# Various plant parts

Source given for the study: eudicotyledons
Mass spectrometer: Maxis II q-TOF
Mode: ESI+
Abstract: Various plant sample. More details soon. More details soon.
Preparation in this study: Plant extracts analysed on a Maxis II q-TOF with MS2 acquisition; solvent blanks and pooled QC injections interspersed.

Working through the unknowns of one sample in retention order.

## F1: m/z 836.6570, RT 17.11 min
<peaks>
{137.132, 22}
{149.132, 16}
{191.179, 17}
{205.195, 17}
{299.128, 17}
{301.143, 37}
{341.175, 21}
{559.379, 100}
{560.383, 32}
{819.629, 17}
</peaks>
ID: Mass differences fit NH3 to 819.629.

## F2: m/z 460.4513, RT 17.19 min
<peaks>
{97.102, 15}
{109.102, 16} "C8H13+"
{123.117, 20}
{149.132, 18}
{163.149, 18}
{165.054, 16}
{219.211, 19} "C16H27+"
{233.226, 16} "C17H29+"
{443.426, 100} "C31H55O+"
{444.428, 37}
</peaks>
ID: Best ion formula, uncertain: C31H58NO+.

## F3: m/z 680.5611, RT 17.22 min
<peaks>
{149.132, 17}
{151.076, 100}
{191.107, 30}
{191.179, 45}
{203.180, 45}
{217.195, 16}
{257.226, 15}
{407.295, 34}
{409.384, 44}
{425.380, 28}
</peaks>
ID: Ranked ion formulas (unconfirmed): C44H74NO4+ 0.73. Assuming C44H74NO4+: assigned ions: 425.380 C30H49O+, 409.384 C30H49+, 407.295 C28H39O2+, 257.226 C19H29+, 217.195 C16H25+, 203.180 C15H23+, 191.107 C12H15O2+, 151.076 C9H11O2+.

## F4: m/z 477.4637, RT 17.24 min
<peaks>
{97.102, 29}
{111.116, 25} "C8H15+"
{121.101, 44}
{125.131, 15} "C9H17+"
{149.097, 23}
{167.107, 100} "C10H15O2+"
{459.458, 31}
{460.461, 16}
{475.450, 31}
{477.457, 19}
</peaks>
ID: Best ion formula, uncertain: C32H61O2+. A better scan would help confirm this.

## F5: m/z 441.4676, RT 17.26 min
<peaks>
{83.087, 37}
{85.102, 27} "C6H13+"
{97.101, 100} "C7H13+"
{111.117, 83} "C8H15+"
{125.132, 67} "C9H17+"
{139.148, 30} "C10H19+"
{153.164, 27} "C11H21+"
{219.212, 25}
{409.384, 23}
{425.378, 23}
</peaks>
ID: Likely formula C29H60O2 ([M+H]+, ion C29H61O2+). Likely class: Fatty Acyls.

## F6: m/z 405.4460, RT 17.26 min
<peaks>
{83.086, 46} "C6H11+"
{85.101, 23} "C6H13+"
{97.102, 100} "C7H13+"
{99.117, 10} "C7H15+"
{111.117, 71} "C8H15+"
{113.131, 10}
{125.132, 33} "C9H17+"
{139.148, 19} "C10H19+"
{151.075, 23}
{153.164, 14} "C11H21+"
</peaks>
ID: Best ion formula, uncertain: C29H57+.

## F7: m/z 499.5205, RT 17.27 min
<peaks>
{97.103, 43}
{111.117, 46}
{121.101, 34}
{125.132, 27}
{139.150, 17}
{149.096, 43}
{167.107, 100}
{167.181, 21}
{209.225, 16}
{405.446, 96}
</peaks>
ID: By mass alone: 125.132 C9H17+, 111.117 C8H15+. Ranked ion formulas (unconfirmed): C31H67N2O2+ 0.26.

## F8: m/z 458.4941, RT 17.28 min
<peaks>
{83.086, 32} "C6H11+"
{97.102, 98} "C7H13+"
{111.117, 86} "C8H15+"
{125.132, 65} "C9H17+"
{139.148, 49} "C10H19+"
{153.164, 39} "C11H21+"
{167.179, 37} "C12H23+"
{181.194, 29} "C13H25+"
{405.447, 100} "C29H57+"
{406.450, 32}
</peaks>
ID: Best ion formula, uncertain: C29H64NO2+.
